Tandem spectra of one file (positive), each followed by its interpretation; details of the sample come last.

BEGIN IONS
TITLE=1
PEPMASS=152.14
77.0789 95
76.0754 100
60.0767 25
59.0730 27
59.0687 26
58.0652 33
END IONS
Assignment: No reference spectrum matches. No confident formula. By mass alone: 76.0754 C3H10NO+, 58.0652 C3H8N+. Elutes at 573 s.

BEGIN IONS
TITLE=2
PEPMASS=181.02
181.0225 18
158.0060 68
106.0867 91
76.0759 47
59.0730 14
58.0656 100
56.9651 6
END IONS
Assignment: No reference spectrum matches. No confident formula. Elutes at 581 s.

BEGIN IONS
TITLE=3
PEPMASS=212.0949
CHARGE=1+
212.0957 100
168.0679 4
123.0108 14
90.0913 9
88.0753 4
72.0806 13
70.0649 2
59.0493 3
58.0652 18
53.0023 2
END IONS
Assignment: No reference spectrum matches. No confident formula. By mass alone: 90.0913 C4H12NO+, 88.0753 C4H10NO+, 72.0806 C4H10N+, 70.0649 C4H8N+, 59.0493 C3H7O+, 58.0652 C3H8N+. Elutes at 582 s.

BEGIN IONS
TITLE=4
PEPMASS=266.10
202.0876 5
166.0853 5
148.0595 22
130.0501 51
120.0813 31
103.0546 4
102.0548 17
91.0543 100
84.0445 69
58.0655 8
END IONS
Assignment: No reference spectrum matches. No confident formula. By mass alone: 130.0501 C5H8NO3+, 102.0548 C4H8NO2+, 91.0543 C7H7+, 84.0445 C4H6NO+, 58.0655 C3H8N+. Often a marker: 91.0543 (benzyl or tropylium), 84.0445 (glutamate or glutamine fragment); isomers are possible. Elutes at 575 s.

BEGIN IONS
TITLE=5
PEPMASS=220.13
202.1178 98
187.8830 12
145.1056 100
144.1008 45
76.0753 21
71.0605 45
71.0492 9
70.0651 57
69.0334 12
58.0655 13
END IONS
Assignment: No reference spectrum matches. No confident formula. By mass alone: 76.0753 C3H10NO+, 71.0605 C3H7N2+, 71.0492 C4H7O+, 70.0651 C4H8N+, 69.0334 C4H5O+, 58.0655 C3H8N+. Often a marker: 70.0651 (proline immonium); isomers are possible. Elutes at 578 s.

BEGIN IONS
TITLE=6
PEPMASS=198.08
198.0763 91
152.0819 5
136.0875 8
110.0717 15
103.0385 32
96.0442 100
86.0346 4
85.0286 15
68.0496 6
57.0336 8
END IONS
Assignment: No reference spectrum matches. No confident formula. By mass alone: 68.0496 C4H6N+. Elutes at 581 s.

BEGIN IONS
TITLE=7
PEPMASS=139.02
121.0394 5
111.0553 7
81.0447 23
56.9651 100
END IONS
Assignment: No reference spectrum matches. No confident formula. Elutes at 582 s.

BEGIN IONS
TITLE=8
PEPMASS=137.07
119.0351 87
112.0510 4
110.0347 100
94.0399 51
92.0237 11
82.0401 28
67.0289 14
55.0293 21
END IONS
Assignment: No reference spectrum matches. No confident formula. By mass alone: 94.0399 C4H4N3+, 82.0401 C3H4N3+, 67.0289 C3H3N2+, 55.0293 C2H3N2+. Elutes at 572 s.

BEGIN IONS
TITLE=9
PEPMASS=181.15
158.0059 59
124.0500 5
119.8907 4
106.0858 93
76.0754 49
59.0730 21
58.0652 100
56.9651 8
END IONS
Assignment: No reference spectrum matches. No confident formula. Elutes at 580 s.

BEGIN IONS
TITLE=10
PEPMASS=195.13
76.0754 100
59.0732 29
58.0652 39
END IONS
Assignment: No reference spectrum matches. No confident formula. Elutes at 574 s.

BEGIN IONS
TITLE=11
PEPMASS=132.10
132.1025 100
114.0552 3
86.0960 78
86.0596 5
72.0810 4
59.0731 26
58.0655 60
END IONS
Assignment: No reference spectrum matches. No confident formula. By mass alone: 86.0960 C5H12N+, 86.0596 C4H8NO+, 58.0655 C3H8N+. Often a marker: 86.0960 (leucine or isoleucine immonium); isomers are possible. Elutes at 582 s.

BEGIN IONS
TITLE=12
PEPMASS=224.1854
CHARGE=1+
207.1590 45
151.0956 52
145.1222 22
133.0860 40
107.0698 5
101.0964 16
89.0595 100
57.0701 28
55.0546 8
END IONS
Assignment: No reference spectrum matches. No confident formula. By mass alone: 107.0698 C4H11O3+. Elutes at 577 s.

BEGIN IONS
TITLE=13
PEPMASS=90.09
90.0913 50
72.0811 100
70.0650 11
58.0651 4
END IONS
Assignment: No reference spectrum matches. No confident formula. By mass alone: 72.0811 C4H10N+. Elutes at 584 s.

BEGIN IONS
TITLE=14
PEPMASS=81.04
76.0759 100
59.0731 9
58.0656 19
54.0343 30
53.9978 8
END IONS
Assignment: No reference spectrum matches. No confident formula. Elutes at 577 s.

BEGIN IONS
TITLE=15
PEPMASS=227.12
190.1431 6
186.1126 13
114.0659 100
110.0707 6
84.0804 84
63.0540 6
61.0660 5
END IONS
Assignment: The ion at 114.0659 would be the monomer if this is a proton-bound dimer. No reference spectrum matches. No confident formula. By mass alone: 84.0804 C5H10N+. Often a marker: 84.0804 (lysine or pipecolate immonium); isomers are possible. Elutes at 586 s.

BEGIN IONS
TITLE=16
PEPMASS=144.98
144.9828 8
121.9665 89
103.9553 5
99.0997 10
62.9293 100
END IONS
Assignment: Reads as inorganic or metal-containing ion. Estimated probability 0.80. Elutes at 581 s.

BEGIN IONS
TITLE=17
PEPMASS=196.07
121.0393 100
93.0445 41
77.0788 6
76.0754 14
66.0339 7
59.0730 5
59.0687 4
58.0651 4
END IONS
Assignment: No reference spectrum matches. No confident formula. By mass alone: 121.0393 C6H5N2O+, 93.0445 C5H5N2+, 76.0754 C3H10NO+, 66.0339 C4H4N+. Elutes at 582 s.

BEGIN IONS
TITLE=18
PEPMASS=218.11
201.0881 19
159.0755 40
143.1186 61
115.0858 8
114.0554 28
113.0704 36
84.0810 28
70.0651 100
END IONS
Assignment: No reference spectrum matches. No confident formula. Elutes at 579 s.

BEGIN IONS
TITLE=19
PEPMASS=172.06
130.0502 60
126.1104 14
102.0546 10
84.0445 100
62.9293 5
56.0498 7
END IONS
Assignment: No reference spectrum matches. No confident formula. By mass alone: 130.0502 C5H8NO3+, 102.0546 C4H8NO2+, 84.0445 C4H6NO+, 56.0498 C3H6N+. Often a marker: 84.0445 (glutamate or glutamine fragment); isomers are possible. Elutes at 580 s.

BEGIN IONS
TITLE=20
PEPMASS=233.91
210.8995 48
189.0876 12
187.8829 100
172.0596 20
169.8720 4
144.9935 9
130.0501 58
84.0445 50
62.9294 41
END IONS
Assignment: Reads as inorganic or metal-containing ion. Estimated probability 0.80. Elutes at 585 s.

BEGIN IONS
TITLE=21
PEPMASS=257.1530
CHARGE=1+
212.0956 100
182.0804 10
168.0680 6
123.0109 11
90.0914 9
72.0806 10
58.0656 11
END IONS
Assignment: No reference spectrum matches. No confident formula. By mass alone: 90.0914 C4H12NO+, 72.0806 C4H10N+, 58.0656 C3H8N+. Elutes at 583 s.

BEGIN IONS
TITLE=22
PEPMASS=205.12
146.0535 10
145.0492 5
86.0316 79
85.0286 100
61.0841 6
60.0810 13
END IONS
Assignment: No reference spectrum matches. No confident formula. By mass alone: 85.0286 C4H5O2+, 60.0810 C3H10N+. Often a marker: 85.0286 (the acylcarnitine marker); isomers are possible. Elutes at 572 s.

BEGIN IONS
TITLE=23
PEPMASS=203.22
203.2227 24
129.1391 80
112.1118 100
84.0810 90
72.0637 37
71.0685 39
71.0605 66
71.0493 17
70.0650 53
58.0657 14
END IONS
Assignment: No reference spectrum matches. No confident formula. Elutes at 579 s.

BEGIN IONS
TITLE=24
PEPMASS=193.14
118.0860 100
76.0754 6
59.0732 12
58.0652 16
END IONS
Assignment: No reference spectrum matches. No confident formula. By mass alone: 118.0860 C5H12NO2+. Elutes at 583 s.

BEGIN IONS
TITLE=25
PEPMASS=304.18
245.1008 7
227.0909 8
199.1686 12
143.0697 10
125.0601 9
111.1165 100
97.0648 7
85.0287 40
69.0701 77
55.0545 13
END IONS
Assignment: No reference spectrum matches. No confident formula. By mass alone: 125.0601 C7H9O2+, 111.1165 C8H15+, 97.0648 C6H9O+, 85.0287 C4H5O2+, 69.0701 C5H9+, 55.0545 C4H7+. Elutes at 587 s.

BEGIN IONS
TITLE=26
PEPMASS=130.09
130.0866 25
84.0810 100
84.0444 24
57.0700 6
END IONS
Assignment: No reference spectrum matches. No confident formula. Elutes at 583 s.

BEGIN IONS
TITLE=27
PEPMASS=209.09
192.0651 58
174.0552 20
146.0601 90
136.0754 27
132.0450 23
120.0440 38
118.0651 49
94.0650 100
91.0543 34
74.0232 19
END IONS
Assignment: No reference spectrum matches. No confident formula. By mass alone: 136.0754 C8H10NO+, 120.0440 C7H6NO+, 94.0650 C6H8N+, 74.0232 C2H4NO2+. Often a marker: 136.0754 (tyrosine immonium); isomers are possible. Elutes at 579 s.

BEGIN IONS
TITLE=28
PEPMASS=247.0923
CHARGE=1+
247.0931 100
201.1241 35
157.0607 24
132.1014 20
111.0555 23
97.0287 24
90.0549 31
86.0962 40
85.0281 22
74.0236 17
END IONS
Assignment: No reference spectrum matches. No confident formula. By mass alone: 157.0607 C6H9N2O3+, 132.1014 C6H14NO2+, 111.0555 C5H7N2O+, 97.0287 C5H5O2+, 90.0549 C3H8NO2+, 86.0962 C5H12N+, 85.0281 C4H5O2+, 74.0236 C2H4NO2+. Often a marker: 86.0962 (leucine or isoleucine immonium); isomers are possible. Elutes at 574 s.

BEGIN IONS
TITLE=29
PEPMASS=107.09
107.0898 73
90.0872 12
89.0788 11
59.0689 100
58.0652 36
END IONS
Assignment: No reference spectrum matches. No confident formula. Elutes at 587 s.

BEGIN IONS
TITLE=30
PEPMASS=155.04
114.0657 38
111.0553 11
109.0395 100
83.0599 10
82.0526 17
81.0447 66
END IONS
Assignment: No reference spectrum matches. No confident formula. By mass alone: 81.0447 C4H5N2+. Elutes at 582 s.

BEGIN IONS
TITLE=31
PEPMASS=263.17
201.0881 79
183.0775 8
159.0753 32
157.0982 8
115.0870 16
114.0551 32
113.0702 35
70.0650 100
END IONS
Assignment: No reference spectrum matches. No confident formula. By mass alone: 115.0870 C5H11N2O+, 114.0551 C5H8NO2+, 70.0650 C4H8N+. Often a marker: 70.0650 (proline immonium); isomers are possible. Elutes at 586 s.

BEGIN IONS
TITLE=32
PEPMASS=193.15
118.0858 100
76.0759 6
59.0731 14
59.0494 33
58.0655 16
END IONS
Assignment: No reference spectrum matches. No confident formula. By mass alone: 58.0655 C3H8N+. Elutes at 577 s.

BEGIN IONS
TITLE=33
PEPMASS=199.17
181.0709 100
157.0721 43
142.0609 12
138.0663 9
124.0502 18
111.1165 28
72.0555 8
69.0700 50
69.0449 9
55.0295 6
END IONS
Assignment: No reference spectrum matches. No confident formula. By mass alone: 111.1165 C8H15+, 69.0700 C5H9+. Elutes at 585 s.

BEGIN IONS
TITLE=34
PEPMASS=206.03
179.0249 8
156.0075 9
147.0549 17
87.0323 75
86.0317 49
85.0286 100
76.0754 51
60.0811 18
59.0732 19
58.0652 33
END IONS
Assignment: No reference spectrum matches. No confident formula. Elutes at 576 s.

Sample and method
Species: Homo sapiens
MS platform: Q Exactive
Clinical group: resistant hypertension patients
Extract: chloroform/methanol/water (1:3:1)
Material: urine
Smoking: ExSmoker
Method: pHILIC, Q Exactive, positive mode MS/MS
Dataset: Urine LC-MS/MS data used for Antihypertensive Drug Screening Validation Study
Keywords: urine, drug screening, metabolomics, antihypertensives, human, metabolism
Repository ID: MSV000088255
